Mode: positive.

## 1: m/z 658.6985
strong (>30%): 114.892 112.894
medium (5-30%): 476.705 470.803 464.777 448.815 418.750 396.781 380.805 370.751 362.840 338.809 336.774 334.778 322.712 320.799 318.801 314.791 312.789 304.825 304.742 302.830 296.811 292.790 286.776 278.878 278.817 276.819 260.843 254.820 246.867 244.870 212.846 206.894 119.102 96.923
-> Likely inorganic or metal-containing ion. tR 0.2 min.

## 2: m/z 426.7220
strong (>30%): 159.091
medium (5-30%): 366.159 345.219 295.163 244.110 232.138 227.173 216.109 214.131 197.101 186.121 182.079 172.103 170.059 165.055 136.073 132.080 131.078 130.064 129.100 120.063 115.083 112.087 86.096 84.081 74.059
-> Small ions: 132.080 C9H10N+, 130.064 C9H8N+, 86.096 C5H12N+, 74.059 C3H8NO+. Commonly read as 130.064 (indole methylene), though other structures fit. tR 3.3 min.

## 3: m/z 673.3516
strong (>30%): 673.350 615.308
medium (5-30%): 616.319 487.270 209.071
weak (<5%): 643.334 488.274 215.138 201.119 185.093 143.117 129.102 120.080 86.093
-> Small ions: 143.117 C7H15N2O+, 129.102 C6H13N2O+, 120.080 C8H10N+. tR 3.7 min.

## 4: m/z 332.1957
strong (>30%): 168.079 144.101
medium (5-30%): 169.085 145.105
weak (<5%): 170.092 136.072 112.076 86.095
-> Ranked ion formulas (unconfirmed): C18H26N3O3+ (score 0.83, explains 86%). The first would be C18H25N3O3 as [M+H]+. If C18H26N3O3+: assigned ions: 168.079 C12H10N+, 144.101 C7H14NO2+, 112.076 C6H10NO+. tR 3.8 min.

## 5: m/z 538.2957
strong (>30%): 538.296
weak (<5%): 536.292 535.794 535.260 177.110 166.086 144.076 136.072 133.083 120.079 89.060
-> Small ions: 166.086 C9H12NO2+, 120.079 C8H10N+, 89.060 C4H9O2+. Commonly read as 120.079 (phenylalanine immonium), 89.060 (polyethylene glycol unit), though other structures fit. tR 4.0 min.

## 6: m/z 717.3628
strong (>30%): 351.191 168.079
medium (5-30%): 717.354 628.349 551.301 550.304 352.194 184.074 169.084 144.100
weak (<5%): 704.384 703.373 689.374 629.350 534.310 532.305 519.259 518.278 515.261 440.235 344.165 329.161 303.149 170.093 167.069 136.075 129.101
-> Ranked ion formulas (unconfirmed): C30H57N2O17+ (score 0.17, explains 91%). tR 4.7 min.

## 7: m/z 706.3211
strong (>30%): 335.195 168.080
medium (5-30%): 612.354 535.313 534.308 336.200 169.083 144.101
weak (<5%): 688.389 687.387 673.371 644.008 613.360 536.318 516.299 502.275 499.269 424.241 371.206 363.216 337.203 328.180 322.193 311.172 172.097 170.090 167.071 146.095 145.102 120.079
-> Ion C36H48N7O4S2+, likely [M+H]+ of C36H47N7O4S2; structure open. Likely class: Carboxylic acids and derivatives. This scan alone may not settle the call. tR 5.1 min.
Assigned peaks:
- 144.101 C7H14NO2+
Candidates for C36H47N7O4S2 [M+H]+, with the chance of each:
- CC(C)c1nc(CN(C)C(=O)NC(CCN)C(=O)NC(CCC(Cc2ccccc2)NC(=O)OCc2cncs2)Cc2ccccc2)cs1, p=0.41
- not listed, p=0.59

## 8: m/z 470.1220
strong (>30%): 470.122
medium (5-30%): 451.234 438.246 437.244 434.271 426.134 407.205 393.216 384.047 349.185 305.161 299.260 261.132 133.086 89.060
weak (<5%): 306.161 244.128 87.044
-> Small ions: 133.086 C6H13O3+, 89.060 C4H9O2+, 87.044 C4H7O2+. Commonly read as 133.086 (polyethylene glycol unit), 89.060 (polyethylene glycol unit), though other structures fit. tR 6.1 min.

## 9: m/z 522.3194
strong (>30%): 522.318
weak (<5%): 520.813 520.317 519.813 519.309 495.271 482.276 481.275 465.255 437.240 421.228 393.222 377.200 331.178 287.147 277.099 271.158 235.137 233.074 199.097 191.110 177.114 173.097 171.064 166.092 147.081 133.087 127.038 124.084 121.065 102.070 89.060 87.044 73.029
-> Small ions: 127.038 C6H7O3+, 87.044 C4H7O2+, 73.029 C3H5O2+. tR 6.2 min.

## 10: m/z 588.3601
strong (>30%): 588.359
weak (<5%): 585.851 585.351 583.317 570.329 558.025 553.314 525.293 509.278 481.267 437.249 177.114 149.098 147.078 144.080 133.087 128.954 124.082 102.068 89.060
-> Small ions: 144.080 C10H10N+, 89.060 C4H9O2+. Commonly read as 89.060 (polyethylene glycol unit), though other structures fit. tR 6.2 min.

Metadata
Species: Homo sapiens
Acquired on: maXis
Preparation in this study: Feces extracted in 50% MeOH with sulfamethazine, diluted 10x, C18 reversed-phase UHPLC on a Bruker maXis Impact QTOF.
Treatment: no buffer
Material: feces
Method: C18 RP-UHPLC, Bruker maXis Impact
Extract: 50% methanol
Clinical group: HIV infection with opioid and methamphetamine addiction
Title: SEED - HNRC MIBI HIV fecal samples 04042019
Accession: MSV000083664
